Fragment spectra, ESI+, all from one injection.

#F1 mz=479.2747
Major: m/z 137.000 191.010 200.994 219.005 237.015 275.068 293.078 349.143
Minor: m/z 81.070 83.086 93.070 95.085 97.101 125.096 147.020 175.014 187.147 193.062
Fragments with one fitting formula: 95.085 C7H11+, 93.070 C7H9+, 83.086 C6H11+, 81.070 C6H9+. RT = 6.7 min

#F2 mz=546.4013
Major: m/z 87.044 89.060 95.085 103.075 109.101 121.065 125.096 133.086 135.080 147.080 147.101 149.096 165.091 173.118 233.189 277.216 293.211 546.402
Ion formula probably C29H56NO8+. A better scan would help confirm this. RT = 6.5 min.
Structure candidates for C29H52O8 [M+NH4]+, most likely first: CCCCCCCCCc1ccc(OCCOCCOCCOCCOCCOCCOCCO)cc1: 14%; CCCCCCC(C)(C)c1ccc(OCCOCCOCCOCCOCCOCCOCCO)cc1: 7%; CCCCCCCCCc1ccccc1OCCOCCOCCOCCOCCOCCOCCO: 3%; CCC(C)CCC(CC)c1ccc(OCCOCCOCCOCCOCCOCCOCCO)cc1: 3%; not listed: 73%
Peak formulas, by exact mass: 87.044 = C4H7O2+; 95.085 = C7H11+; 103.075 = C5H11O2+; 109.101 = C8H13+; 121.065 = C8H9O+; 147.080 = C10H11O+; 147.101 = C7H15O3+; 149.096 = C10H13O+; 165.091 = C10H13O2+; 173.118 = C9H17O3+; 233.189 = C16H25O+; 277.216 = C18H29O2+; 293.211 = C18H29O3+; 546.402 = C29H56NO8+ precursor

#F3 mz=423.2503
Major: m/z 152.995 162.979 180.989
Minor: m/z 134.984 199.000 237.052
[M+H]+ of C20H39O7P; best candidate, uncertain: dibutyl 2-dibutoxyphosphorylbutanedioate, CCCCOC(=O)CC(C(=O)OCCCC)P(=O)(OCCCC)OCCCC. Likely class: Organic phosphonic acids and derivatives. RT = 6.7 min.
Structure candidates for C20H39O7P [M+H]+, most likely first: dibutyl 2-dibutoxyphosphorylbutanedioate, CCCCOC(=O)CC(C(=O)OCCCC)P(=O)(OCCCC)OCCCC: 64%; not listed: 36%
Peak formulas, by exact mass: 134.984 = C3H4O4P+; 152.995 = C3H6O5P+; 162.979 = C4H4O5P+; 180.989 = C4H6O6P+; 199.000 = C4H8O7P+; 237.052 = C8H14O6P+

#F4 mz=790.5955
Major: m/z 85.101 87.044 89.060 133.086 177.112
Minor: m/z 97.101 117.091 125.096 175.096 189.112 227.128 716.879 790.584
Fragments with one fitting formula: 133.086 C6H13O3+, 117.091 C6H13O2+, 89.060 C4H9O2+, 87.044 C4H7O2+, 85.101 C6H13+. Often a marker: 133.086 (polyethylene glycol unit), 89.060 (polyethylene glycol unit); isomers are possible. RT = 6.7 min

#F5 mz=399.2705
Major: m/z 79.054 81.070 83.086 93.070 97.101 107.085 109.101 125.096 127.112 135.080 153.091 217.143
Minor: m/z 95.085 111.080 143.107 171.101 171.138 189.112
Ion formula probably C20H40NaO6+. This ion alone may not settle the call. RT = 6.6 min.
Peak formulas, by exact mass: 79.054 = C6H7+; 81.070 = C6H9+; 83.086 = C6H11+; 93.070 = C7H9+; 95.085 = C7H11+; 97.101 = C7H13+; 107.085 = C8H11+; 109.101 = C8H13+; 111.080 = C7H11O+; 127.112 = C8H15O+; 143.107 = C8H15O2+; 153.091 = C9H13O2+; 171.101 = C9H15O3+; 171.138 = C10H19O2+; 189.112 = C9H17O4+; 217.143 = C11H21O4+

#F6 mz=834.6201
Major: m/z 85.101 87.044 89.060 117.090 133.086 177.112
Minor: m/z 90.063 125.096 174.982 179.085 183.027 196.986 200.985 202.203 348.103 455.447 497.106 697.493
Fragments with one fitting formula: 133.086 C6H13O3+, 89.060 C4H9O2+, 87.044 C4H7O2+, 85.101 C6H13+. Often a marker: 133.086 (polyethylene glycol unit), 89.060 (polyethylene glycol unit); isomers are possible. RT = 6.7 min

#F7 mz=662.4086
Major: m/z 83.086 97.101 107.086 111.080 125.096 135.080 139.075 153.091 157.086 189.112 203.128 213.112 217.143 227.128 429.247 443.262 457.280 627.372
Candidate ion formulas, none certain: C33H60NO12+ 0.24. Mass differences fit H2O + NH3 to 627.372. Fragments with one fitting formula: 157.086 C8H13O3+, 111.080 C7H11O+, 107.086 C8H11+, 97.101 C7H13+, 83.086 C6H11+. RT = 6.6 min

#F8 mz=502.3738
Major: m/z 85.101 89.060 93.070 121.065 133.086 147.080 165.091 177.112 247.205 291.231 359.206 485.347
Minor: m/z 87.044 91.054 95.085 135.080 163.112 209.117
[M+NH4]+ of C27H48O7; a weak lead is CCCCCCCCCc1ccc(OCCOCCOCCOCCOCCOCCO)cc1 or something close to it. Likely class: Benzene and substituted derivatives. RT = 6.4 min.
Structure candidates for C27H48O7 [M+NH4]+, most likely first: CCCCCCC(C)(C)c1ccc(OCCOCCOCCOCCOCCOCCO)cc1: 21%; CCCCCCCCCc1ccc(OCCOCCOCCOCCOCCOCCO)cc1: 14%; not listed: 65%
Peak formulas, by exact mass: 85.101 = C6H13+; 87.044 = C4H7O2+; 91.054 = C7H7+; 93.070 = C7H9+; 95.085 = C7H11+; 121.065 = C8H9O+; 147.080 = C10H11O+; 163.112 = C11H15O+; 165.091 = C10H13O2+; 209.117 = C12H17O3+; 247.205 = C17H27O+; 359.206 = C18H31O7+; 485.347 = C27H49O7+

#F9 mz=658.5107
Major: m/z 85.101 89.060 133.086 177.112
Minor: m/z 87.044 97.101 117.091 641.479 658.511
[M+NH4]+ of C33H68O11; a weak lead is C13-Alcohol-10-ethoxylate, CCCCCCCCCCCCCOCCOCCOCCOCCOCCOCCOCCOCCOCCOCCO or something close to it. Likely class: Organooxygen compounds. RT = 6.5 min.
Structure candidates for C33H68O11 [M+NH4]+, most likely first: C13-Alcohol-10-ethoxylate, CCCCCCCCCCCCCOCCOCCOCCOCCOCCOCCOCCOCCOCCOCCO: 41%; CC(C)CCCCCCCCCCOCCOCCOCCOCCOCCOCCOCCOCCOCCOCCO: 5%; not listed: 54%
Peak formulas, by exact mass: 85.101 = C6H13+; 87.044 = C4H7O2+; 89.060 = C4H9O2+; 97.101 = C7H13+; 117.091 = C6H13O2+; 133.086 = C6H13O3+; 177.112 = C8H17O4+; 658.511 = C33H72NO11+ precursor

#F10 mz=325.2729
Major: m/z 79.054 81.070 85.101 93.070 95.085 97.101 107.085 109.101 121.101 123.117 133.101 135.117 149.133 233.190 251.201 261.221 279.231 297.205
Likely formula C20H36O3 ([M+H]+, ion C20H37O3+). Likely class: Fatty Acyls. RT = 6.6 min.
Peak formulas, by exact mass: 79.054 = C6H7+; 81.070 = C6H9+; 85.101 = C6H13+; 93.070 = C7H9+; 95.085 = C7H11+; 97.101 = C7H13+; 107.085 = C8H11+; 109.101 = C8H13+; 121.101 = C9H13+; 123.117 = C9H15+; 133.101 = C10H13+; 135.117 = C10H15+; 149.133 = C11H17+; 251.201 = C16H27O2+; 261.221 = C18H29O+; 279.231 = C18H31O2+

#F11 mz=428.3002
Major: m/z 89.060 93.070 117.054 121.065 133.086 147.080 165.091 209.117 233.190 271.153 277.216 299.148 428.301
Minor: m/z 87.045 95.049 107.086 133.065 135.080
Likely formula C23H38O6 ([M+NH4]+, ion C23H42NO6+). RT = 6.6 min.
Structure candidates for C23H38O6 [M+NH4]+, most likely first: CC(C)(C)CC(C)(C)c1ccc(OCCOCCOCCOCCOC=O)cc1 (in silico): 19%; not listed: 81%
Peak formulas, by exact mass: 87.045 = C4H7O2+; 93.070 = C7H9+; 95.049 = C6H7O+; 107.086 = C8H11+; 117.054 = C5H9O3+; 121.065 = C8H9O+; 133.065 = C9H9O+; 147.080 = C10H11O+; 165.091 = C10H13O2+; 209.117 = C12H17O3+; 233.190 = C16H25O+; 271.153 = C14H23O5+; 277.216 = C18H29O2+; 299.148 = C15H23O6+; 428.301 = C23H42NO6+ precursor

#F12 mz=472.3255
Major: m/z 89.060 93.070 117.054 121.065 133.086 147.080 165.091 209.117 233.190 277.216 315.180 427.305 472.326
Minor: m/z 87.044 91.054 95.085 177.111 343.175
Likely formula C25H42O7 ([M+NH4]+, ion C25H46NO7+). Likely class: Benzene and substituted derivatives. RT = 6.6 min.
Structure candidates for C25H42O7 [M+NH4]+, most likely first: CC(C)(C)CC(C)(C)c1ccc(OCCOCCOCCOCCOCCOC=O)cc1 (in silico): 19%; CCCCCCCCOCCOCCOCCOCCOCCOc1ccc(C=O)cc1: 3%; not listed: 78%
Peak formulas, by exact mass: 87.044 = C4H7O2+; 91.054 = C7H7+; 93.070 = C7H9+; 95.085 = C7H11+; 117.054 = C5H9O3+; 121.065 = C8H9O+; 147.080 = C10H11O+; 165.091 = C10H13O2+; 209.117 = C12H17O3+; 233.190 = C16H25O+; 277.216 = C18H29O2+; 315.180 = C16H27O6+; 343.175 = C17H27O7+; 427.305 = C24H43O6+; 472.326 = C25H46NO7+ precursor

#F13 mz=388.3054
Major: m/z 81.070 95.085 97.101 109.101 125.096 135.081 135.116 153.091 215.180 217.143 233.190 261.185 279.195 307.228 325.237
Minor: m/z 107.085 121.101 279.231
Likely formula C21H38O5 ([M+NH4]+, ion C21H42NO5+). RT = 6.7 min.
Structure candidates for C21H38O5 [M+NH4]+, most likely first: diethyl 9-oxoheptadecanedioate, CCOC(=O)CCCCCCCC(=O)CCCCCCCC(=O)OCC: 45%; diethyl 3-methyl-5-oxohexadecanedioate, CCOC(=O)CCCCCCCCCCC(=O)CC(C)CC(=O)OCC: 3%; not listed: 52%
Peak formulas, by exact mass: 81.070 = C6H9+; 95.085 = C7H11+; 97.101 = C7H13+; 107.085 = C8H11+; 109.101 = C8H13+; 121.101 = C9H13+; 135.116 = C10H15+; 153.091 = C9H13O2+; 217.143 = C11H21O4+; 279.231 = C18H31O2+; 325.237 = C19H33O4+

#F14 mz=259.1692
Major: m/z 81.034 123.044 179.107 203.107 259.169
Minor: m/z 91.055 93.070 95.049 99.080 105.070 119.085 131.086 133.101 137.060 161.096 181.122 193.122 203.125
Ion formula probably C17H23O2+. RT = 6.4 min.
Peak formulas, by exact mass: 81.034 = C5H5O+; 91.055 = C7H7+; 93.070 = C7H9+; 95.049 = C6H7O+; 99.080 = C6H11O+; 105.070 = C8H9+; 119.085 = C9H11+; 123.044 = C7H7O2+; 131.086 = C10H11+; 133.101 = C10H13+; 137.060 = C8H9O2+; 161.096 = C11H13O+; 179.107 = C11H15O2+; 181.122 = C11H17O2+; 193.122 = C12H17O2+; 203.107 = C13H15O2+; 259.169 = C17H23O2+ precursor

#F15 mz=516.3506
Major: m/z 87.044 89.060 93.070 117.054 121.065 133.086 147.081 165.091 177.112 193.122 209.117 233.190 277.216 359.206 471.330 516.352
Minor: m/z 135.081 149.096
Ion formula probably C27H50NO8+. RT = 6.5 min.
Structure candidates for C27H46O8 [M+NH4]+, most likely first: CC(C)(C)CC(C)(C)c1ccc(OCCOCCOCCOCCOCCOCCOC=O)cc1 (in silico): 17%; not listed: 83%
Peak formulas, by exact mass: 87.044 = C4H7O2+; 93.070 = C7H9+; 117.054 = C5H9O3+; 121.065 = C8H9O+; 147.081 = C10H11O+; 149.096 = C10H13O+; 165.091 = C10H13O2+; 193.122 = C12H17O2+; 209.117 = C12H17O3+; 233.190 = C16H25O+; 277.216 = C18H29O2+; 359.206 = C18H31O7+; 471.330 = C26H47O7+; 516.352 = C27H50NO8+ precursor

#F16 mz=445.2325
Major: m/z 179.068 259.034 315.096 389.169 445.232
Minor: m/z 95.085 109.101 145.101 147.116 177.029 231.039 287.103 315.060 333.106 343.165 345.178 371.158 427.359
[M+Na]+ of C20H39O7P; best candidate, uncertain: dibutyl 2-dibutoxyphosphorylbutanedioate, CCCCOC(=O)CC(C(=O)OCCCC)P(=O)(OCCCC)OCCCC. Likely class: Organic phosphonic acids and derivatives. RT = 6.7 min.
Structure candidates for C20H39O7P [M+Na]+, most likely first: dibutyl 2-dibutoxyphosphorylbutanedioate, CCCCOC(=O)CC(C(=O)OCCCC)P(=O)(OCCCC)OCCCC: 53%; CC(C)COC(=O)CC(C(=O)OCC(C)C)P(=O)(OCC(C)C)OCC(C)C (in silico): 6%; not listed: 41%
Peak formulas, by exact mass: 95.085 = C7H11+; 109.101 = C8H13+; 145.101 = C11H13+; 147.116 = C11H15+; 177.029 = C4H11NaO4P+; 179.068 = C8H12NaO3+; 231.039 = C7H13NaO5P+; 259.034 = C8H13NaO6P+; 287.103 = C11H21NaO5P+; 315.096 = C12H21NaO6P+; 333.106 = C12H23NaO7P+; 371.158 = C16H29NaO6P+; 389.169 = C16H31NaO7P+; 445.232 = C20H39NaO7P+ precursor

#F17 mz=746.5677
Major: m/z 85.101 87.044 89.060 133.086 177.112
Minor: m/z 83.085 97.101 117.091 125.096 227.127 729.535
Fragments with one fitting formula: 133.086 C6H13O3+, 117.091 C6H13O2+, 97.101 C7H13+, 89.060 C4H9O2+, 87.044 C4H7O2+, 85.101 C6H13+, 83.085 C6H11+. Often a marker: 133.086 (polyethylene glycol unit), 89.060 (polyethylene glycol unit); isomers are possible. RT = 6.4 min

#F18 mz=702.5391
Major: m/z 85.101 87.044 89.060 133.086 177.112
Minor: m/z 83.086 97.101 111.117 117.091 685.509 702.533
Likely formula C35H72O12 ([M+NH4]+, ion C35H76NO12+). RT = 6.4 min.
Structure candidates for C35H72O12 [M+NH4]+, most likely first: CCCCCCCCCCCCCOCCOCCOCCOCCOCCOCCOCCOCCOCCOCCOCCO: 47%; CC(C)CCCCCCCCCCOCCOCCOCCOCCOCCOCCOCCOCCOCCOCCOCCO: 4%; not listed: 49%
Peak formulas, by exact mass: 83.086 = C6H11+; 85.101 = C6H13+; 87.044 = C4H7O2+; 89.060 = C4H9O2+; 97.101 = C7H13+; 111.117 = C8H15+; 117.091 = C6H13O2+; 133.086 = C6H13O3+; 177.112 = C8H17O4+; 685.509 = C35H73O12+; 702.533 = C35H76NO12+ precursor

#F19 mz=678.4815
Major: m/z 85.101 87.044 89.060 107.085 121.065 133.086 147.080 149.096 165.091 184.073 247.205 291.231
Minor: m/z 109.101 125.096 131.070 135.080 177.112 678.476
[M+NH4]+ of C35H64O11; a weak lead is CCCCCCCCCc1ccc(OCCOCCOCCOCCOCCOCCOCCOCCOCCOCCO)cc1 or something close to it. RT = 6.4 min.
Structure candidates for C35H64O11 [M+NH4]+, most likely first: CCCCCCCCCc1ccc(OCCOCCOCCOCCOCCOCCOCCOCCOCCOCCO)cc1: 17%; CCCCCCC(C)(C)c1ccc(OCCOCCOCCOCCOCCOCCOCCOCCOCCOCCO)cc1: 14%; CC(C)CC(C)CC(C)c1ccc(OCCOCCOCCOCCOCCOCCOCCOCCOCCOCCO)cc1: 6%; not listed: 63%
Peak formulas, by exact mass: 85.101 = C6H13+; 87.044 = C4H7O2+; 89.060 = C4H9O2+; 107.085 = C8H11+; 109.101 = C8H13+; 121.065 = C8H9O+; 131.070 = C6H11O3+; 133.086 = C6H13O3+; 147.080 = C10H11O+; 149.096 = C10H13O+; 165.091 = C10H13O2+; 177.112 = C8H17O4+; 184.073 = C9H12O4+•; 247.205 = C17H27O+; 291.231 = C19H31O2+; 678.476 = C35H68NO11+ precursor

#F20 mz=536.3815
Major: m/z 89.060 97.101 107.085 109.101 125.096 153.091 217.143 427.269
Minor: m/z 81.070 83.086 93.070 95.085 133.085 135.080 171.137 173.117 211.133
Fragments with one fitting formula: 173.117 C9H17O3+, 109.101 C8H13+, 107.085 C8H11+, 97.101 C7H13+, 95.085 C7H11+, 93.070 C7H9+, 89.060 C4H9O2+, 83.086 C6H11+. RT = 6.5 min

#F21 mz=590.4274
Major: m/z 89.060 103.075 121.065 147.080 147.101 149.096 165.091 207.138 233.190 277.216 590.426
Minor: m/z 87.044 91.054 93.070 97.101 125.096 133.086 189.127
Ion formula probably C31H60NO9+. A better scan would help confirm this. RT = 6.5 min.
Structure candidates for C31H56O9 [M+NH4]+, most likely first: CCCCCCCCCc1ccc(OCCOCCOCCOCCOCCOCCOCCOCCO)cc1: 17%; CCCCCCCCCc1ccccc1OCCOCCOCCOCCOCCOCCOCCOCCO: 3%; CCCCCCC(C)(C)c1ccc(OCCOCCOCCOCCOCCOCCOCCOCCO)cc1: 3%; not listed: 77%
Peak formulas, by exact mass: 87.044 = C4H7O2+; 91.054 = C7H7+; 93.070 = C7H9+; 97.101 = C7H13+; 103.075 = C5H11O2+; 121.065 = C8H9O+; 147.080 = C10H11O+; 147.101 = C7H15O3+; 149.096 = C10H13O+; 165.091 = C10H13O2+; 189.127 = C13H17O+; 207.138 = C13H19O2+; 233.190 = C16H25O+; 277.216 = C18H29O2+; 590.426 = C31H60NO9+ precursor

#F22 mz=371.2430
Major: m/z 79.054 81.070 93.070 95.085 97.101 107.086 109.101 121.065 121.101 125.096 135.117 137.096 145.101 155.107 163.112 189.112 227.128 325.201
Likely formula C20H34O6 ([M+H]+, ion C20H35O6+). RT = 6.5 min.
Peak formulas, by exact mass: 79.054 = C6H7+; 81.070 = C6H9+; 93.070 = C7H9+; 95.085 = C7H11+; 97.101 = C7H13+; 107.086 = C8H11+; 109.101 = C8H13+; 121.065 = C8H9O+; 121.101 = C9H13+; 135.117 = C10H15+; 137.096 = C9H13O+; 145.101 = C11H13+; 155.107 = C9H15O2+; 163.112 = C11H15O+; 189.112 = C9H17O4+; 227.128 = C12H19O4+; 325.201 = C18H29O5+

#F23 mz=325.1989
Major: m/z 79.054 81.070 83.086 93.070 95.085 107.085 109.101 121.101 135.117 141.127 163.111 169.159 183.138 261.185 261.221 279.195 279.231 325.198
Likely formula C16H30O5 ([M+Na]+, ion C16H30NaO5+). This ion alone may not settle the call. RT = 6.7 min.
Peak formulas, by exact mass: 79.054 = C6H7+; 81.070 = C6H9+; 83.086 = C6H11+; 93.070 = C7H9+; 95.085 = C7H11+; 107.085 = C8H11+; 109.101 = C8H13+; 121.101 = C9H13+; 135.117 = C10H15+; 141.127 = C9H17O+; 163.111 = C11H15O+; 169.159 = C11H21O+; 183.138 = C11H19O2+; 325.198 = C16H30NaO5+ precursor

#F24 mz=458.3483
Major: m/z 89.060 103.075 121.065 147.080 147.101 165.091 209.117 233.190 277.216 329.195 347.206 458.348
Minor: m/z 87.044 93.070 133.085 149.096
Likely formula C25H44O6 ([M+NH4]+, ion C25H48NO6+). RT = 6.6 min.
Structure candidates for C25H44O6 [M+NH4]+, most likely first: COCCOCCOCCOCCOCCOc1ccc(C(C)(C)CC(C)(C)C)cc1: 44%; CCCCCCCCc1ccc(OCCOCCOCCOCCOCCOC)cc1: 8%; not listed: 48%
Peak formulas, by exact mass: 87.044 = C4H7O2+; 93.070 = C7H9+; 103.075 = C5H11O2+; 121.065 = C8H9O+; 147.080 = C10H11O+; 147.101 = C7H15O3+; 149.096 = C10H13O+; 165.091 = C10H13O2+; 209.117 = C12H17O3+; 233.190 = C16H25O+; 329.195 = C17H29O6+; 458.348 = C25H48NO6+ precursor

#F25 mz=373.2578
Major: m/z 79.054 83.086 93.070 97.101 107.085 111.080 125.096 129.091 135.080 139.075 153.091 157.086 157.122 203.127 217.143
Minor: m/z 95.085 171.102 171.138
Likely formula C20H36O6 ([M+H]+, ion C20H37O6+). Likely class: Fatty Acyls. RT = 6.6 min.
Peak formulas, by exact mass: 79.054 = C6H7+; 83.086 = C6H11+; 93.070 = C7H9+; 95.085 = C7H11+; 97.101 = C7H13+; 107.085 = C8H11+; 111.080 = C7H11O+; 129.091 = C7H13O2+; 139.075 = C8H11O2+; 153.091 = C9H13O2+; 157.086 = C8H13O3+; 157.122 = C9H17O2+; 171.102 = C9H15O3+; 171.138 = C10H19O2+; 203.127 = C10H19O4+; 217.143 = C11H21O4+

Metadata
Study organism: Homo sapiens
Acquired on: Q Exactive
Sample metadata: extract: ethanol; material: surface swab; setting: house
Data set: Homechem LCMS data
Keywords: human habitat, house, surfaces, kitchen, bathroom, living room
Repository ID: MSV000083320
